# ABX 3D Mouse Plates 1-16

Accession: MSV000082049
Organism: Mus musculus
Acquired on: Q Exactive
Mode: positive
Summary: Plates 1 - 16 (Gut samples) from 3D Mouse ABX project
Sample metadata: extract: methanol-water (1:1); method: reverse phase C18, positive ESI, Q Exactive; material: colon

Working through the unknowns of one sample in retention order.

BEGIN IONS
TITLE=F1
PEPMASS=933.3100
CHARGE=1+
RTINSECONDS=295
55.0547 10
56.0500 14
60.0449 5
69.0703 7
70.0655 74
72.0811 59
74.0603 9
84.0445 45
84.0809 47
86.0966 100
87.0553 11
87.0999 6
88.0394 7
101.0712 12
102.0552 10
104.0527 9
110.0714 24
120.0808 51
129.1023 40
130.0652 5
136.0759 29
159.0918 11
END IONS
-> Fragments with one fitting formula: 159.0918 C10H11N2+, 136.0759 C8H10NO+, 130.0652 C9H8N+, 129.1023 C6H13N2O+, 120.0808 C8H10N+, 110.0714 C5H8N3+, 102.0552 C4H8NO2+, 101.0712 C4H9N2O+, 88.0394 C3H6NO2+, 87.0553 C3H7N2O+, 86.0966 C5H12N+, 84.0809 C5H10N+, 84.0445 C4H6NO+, 74.0603 C3H8NO+, 72.0811 C4H10N+, 70.0655 C4H8N+, 69.0703 C5H9+, 60.0449 C2H6NO+, 56.0500 C3H6N+, 55.0547 C4H7+. Often a marker: 136.0759 (tyrosine immonium), 120.0808 (phenylalanine immonium), 110.0714 (histidine immonium); isomers are possible.

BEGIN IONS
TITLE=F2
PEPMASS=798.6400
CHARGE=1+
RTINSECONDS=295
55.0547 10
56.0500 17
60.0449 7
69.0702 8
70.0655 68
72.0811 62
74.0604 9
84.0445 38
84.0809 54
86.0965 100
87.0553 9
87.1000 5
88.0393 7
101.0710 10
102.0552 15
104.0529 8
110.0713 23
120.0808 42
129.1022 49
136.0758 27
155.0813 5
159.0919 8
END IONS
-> Fragments with one fitting formula: 159.0919 C10H11N2+, 136.0758 C8H10NO+, 129.1022 C6H13N2O+, 120.0808 C8H10N+, 110.0713 C5H8N3+, 102.0552 C4H8NO2+, 101.0710 C4H9N2O+, 88.0393 C3H6NO2+, 87.0553 C3H7N2O+, 86.0965 C5H12N+, 84.0809 C5H10N+, 84.0445 C4H6NO+, 74.0604 C3H8NO+, 72.0811 C4H10N+, 70.0655 C4H8N+, 69.0702 C5H9+, 60.0449 C2H6NO+, 56.0500 C3H6N+, 55.0547 C4H7+. Often a marker: 136.0758 (tyrosine immonium), 120.0808 (phenylalanine immonium), 110.0713 (histidine immonium); isomers are possible.

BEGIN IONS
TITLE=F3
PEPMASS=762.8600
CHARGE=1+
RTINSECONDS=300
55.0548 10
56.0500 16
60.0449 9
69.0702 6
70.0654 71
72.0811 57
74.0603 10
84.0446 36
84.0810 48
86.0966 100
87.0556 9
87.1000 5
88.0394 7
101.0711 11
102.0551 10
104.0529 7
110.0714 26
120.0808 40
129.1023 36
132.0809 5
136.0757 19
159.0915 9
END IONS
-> Fragments with one fitting formula: 159.0915 C10H11N2+, 136.0757 C8H10NO+, 129.1023 C6H13N2O+, 120.0808 C8H10N+, 110.0714 C5H8N3+, 102.0551 C4H8NO2+, 101.0711 C4H9N2O+, 88.0394 C3H6NO2+, 87.0556 C3H7N2O+, 86.0966 C5H12N+, 84.0810 C5H10N+, 84.0446 C4H6NO+, 74.0603 C3H8NO+, 72.0811 C4H10N+, 70.0654 C4H8N+, 69.0702 C5H9+, 60.0449 C2H6NO+, 56.0500 C3H6N+, 55.0548 C4H7+. Often a marker: 136.0757 (tyrosine immonium), 120.0808 (phenylalanine immonium), 110.0714 (histidine immonium); isomers are possible.

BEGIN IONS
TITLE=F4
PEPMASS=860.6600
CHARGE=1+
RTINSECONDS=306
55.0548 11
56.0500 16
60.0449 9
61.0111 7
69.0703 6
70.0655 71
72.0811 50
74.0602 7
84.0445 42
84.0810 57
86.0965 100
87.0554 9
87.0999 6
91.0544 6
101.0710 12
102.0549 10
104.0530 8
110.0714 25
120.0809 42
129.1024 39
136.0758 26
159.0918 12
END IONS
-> Fragments with one fitting formula: 159.0918 C10H11N2+, 136.0758 C8H10NO+, 129.1024 C6H13N2O+, 120.0809 C8H10N+, 110.0714 C5H8N3+, 102.0549 C4H8NO2+, 101.0710 C4H9N2O+, 91.0544 C7H7+, 87.0554 C3H7N2O+, 86.0965 C5H12N+, 84.0810 C5H10N+, 84.0445 C4H6NO+, 74.0602 C3H8NO+, 72.0811 C4H10N+, 70.0655 C4H8N+, 69.0703 C5H9+, 60.0449 C2H6NO+, 56.0500 C3H6N+, 55.0548 C4H7+. Often a marker: 136.0758 (tyrosine immonium), 120.0809 (phenylalanine immonium), 110.0714 (histidine immonium); isomers are possible.

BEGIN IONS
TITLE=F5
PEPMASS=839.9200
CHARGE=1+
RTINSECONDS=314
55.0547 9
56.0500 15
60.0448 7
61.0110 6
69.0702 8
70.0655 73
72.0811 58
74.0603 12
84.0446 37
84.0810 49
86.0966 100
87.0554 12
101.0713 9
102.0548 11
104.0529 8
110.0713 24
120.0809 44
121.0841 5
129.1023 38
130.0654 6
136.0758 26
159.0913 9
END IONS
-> Fragments with one fitting formula: 159.0913 C10H11N2+, 136.0758 C8H10NO+, 130.0654 C9H8N+, 129.1023 C6H13N2O+, 120.0809 C8H10N+, 110.0713 C5H8N3+, 102.0548 C4H8NO2+, 101.0713 C4H9N2O+, 87.0554 C3H7N2O+, 86.0966 C5H12N+, 84.0810 C5H10N+, 84.0446 C4H6NO+, 74.0603 C3H8NO+, 72.0811 C4H10N+, 70.0655 C4H8N+, 69.0702 C5H9+, 60.0448 C2H6NO+, 56.0500 C3H6N+, 55.0547 C4H7+. Often a marker: 136.0758 (tyrosine immonium), 120.0809 (phenylalanine immonium), 110.0713 (histidine immonium); isomers are possible.

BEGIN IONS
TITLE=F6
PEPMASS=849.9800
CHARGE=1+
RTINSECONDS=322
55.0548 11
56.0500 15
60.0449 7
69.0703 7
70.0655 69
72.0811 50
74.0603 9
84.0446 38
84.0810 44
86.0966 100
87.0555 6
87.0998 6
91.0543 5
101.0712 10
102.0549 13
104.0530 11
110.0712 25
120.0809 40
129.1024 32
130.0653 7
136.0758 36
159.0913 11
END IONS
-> Fragments with one fitting formula: 159.0913 C10H11N2+, 136.0758 C8H10NO+, 130.0653 C9H8N+, 129.1024 C6H13N2O+, 120.0809 C8H10N+, 110.0712 C5H8N3+, 102.0549 C4H8NO2+, 101.0712 C4H9N2O+, 87.0555 C3H7N2O+, 86.0966 C5H12N+, 84.0810 C5H10N+, 84.0446 C4H6NO+, 74.0603 C3H8NO+, 72.0811 C4H10N+, 70.0655 C4H8N+, 69.0703 C5H9+, 60.0449 C2H6NO+, 56.0500 C3H6N+, 55.0548 C4H7+. Often a marker: 136.0758 (tyrosine immonium), 120.0809 (phenylalanine immonium), 110.0712 (histidine immonium); isomers are possible.

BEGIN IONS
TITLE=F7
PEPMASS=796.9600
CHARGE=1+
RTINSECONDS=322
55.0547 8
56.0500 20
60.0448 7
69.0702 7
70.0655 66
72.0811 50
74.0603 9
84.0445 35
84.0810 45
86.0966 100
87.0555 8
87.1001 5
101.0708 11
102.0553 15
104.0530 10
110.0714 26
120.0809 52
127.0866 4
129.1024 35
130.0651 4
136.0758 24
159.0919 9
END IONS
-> Fragments with one fitting formula: 159.0919 C10H11N2+, 136.0758 C8H10NO+, 129.1024 C6H13N2O+, 120.0809 C8H10N+, 110.0714 C5H8N3+, 102.0553 C4H8NO2+, 101.0708 C4H9N2O+, 87.0555 C3H7N2O+, 86.0966 C5H12N+, 84.0810 C5H10N+, 84.0445 C4H6NO+, 74.0603 C3H8NO+, 72.0811 C4H10N+, 70.0655 C4H8N+, 69.0702 C5H9+, 60.0448 C2H6NO+, 56.0500 C3H6N+, 55.0547 C4H7+. Often a marker: 136.0758 (tyrosine immonium), 120.0809 (phenylalanine immonium), 110.0714 (histidine immonium); isomers are possible.

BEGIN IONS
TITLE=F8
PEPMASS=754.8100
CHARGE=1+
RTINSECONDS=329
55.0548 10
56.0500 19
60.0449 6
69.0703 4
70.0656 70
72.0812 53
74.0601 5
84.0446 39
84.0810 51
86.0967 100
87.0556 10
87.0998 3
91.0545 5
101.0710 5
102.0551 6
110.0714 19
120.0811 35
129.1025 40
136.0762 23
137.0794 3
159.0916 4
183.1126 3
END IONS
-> Fragments with one fitting formula: 136.0762 C8H10NO+, 129.1025 C6H13N2O+, 120.0811 C8H10N+, 110.0714 C5H8N3+, 102.0551 C4H8NO2+, 87.0556 C3H7N2O+, 86.0967 C5H12N+, 84.0810 C5H10N+, 84.0446 C4H6NO+, 74.0601 C3H8NO+, 72.0812 C4H10N+, 70.0656 C4H8N+, 60.0449 C2H6NO+, 56.0500 C3H6N+, 55.0548 C4H7+. Often a marker: 136.0762 (tyrosine immonium), 120.0811 (phenylalanine immonium), 110.0714 (histidine immonium); isomers are possible.

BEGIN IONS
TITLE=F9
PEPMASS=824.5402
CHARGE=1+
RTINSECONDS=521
81.0704 6 C6H9+
86.0965 39 C5H12N+
146.9821 15 C2H5NaO4P+
184.0737 100
245.0865 7
249.0671 6
320.0075 7
END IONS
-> Ion formula probably C43H80NNaO10P+. Another ion of the same compound would help confirm this.

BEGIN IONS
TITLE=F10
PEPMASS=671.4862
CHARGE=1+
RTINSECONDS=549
53.9630 2
55.0547 3 C4H7+
55.8925 3
67.0547 4 C5H7+
69.0705 3 C5H9+
81.0701 7 C6H9+
86.9972 3
91.8742 3
169.8173 3
244.7442 3
244.7727 3
278.7789 3
335.2195 65 C18H32NaO4+
336.2256 3
337.2748 6 C21H37O3+
391.2459 19 C21H36NaO5+
671.4869 100 C39H68NaO7+ (precursor)
END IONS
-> Ion formula probably C39H68NaO7+. This spectrum alone may not be enough to confirm it.
